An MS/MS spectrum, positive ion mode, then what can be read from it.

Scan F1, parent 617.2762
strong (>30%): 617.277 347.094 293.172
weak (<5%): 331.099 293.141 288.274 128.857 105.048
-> Ion formula probably C27H46NaO14+. Estimated probability 0.53. Observed at 278 s.
Fragment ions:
293.172 C15H26NaO4+
331.099 C12H20NaO9+
347.094 C12H20NaO10+
617.277 C27H46NaO14+ precursor

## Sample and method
Sample origin: Asplenium musifolium
Mass spectrometer: Orbitrap Fusion
Study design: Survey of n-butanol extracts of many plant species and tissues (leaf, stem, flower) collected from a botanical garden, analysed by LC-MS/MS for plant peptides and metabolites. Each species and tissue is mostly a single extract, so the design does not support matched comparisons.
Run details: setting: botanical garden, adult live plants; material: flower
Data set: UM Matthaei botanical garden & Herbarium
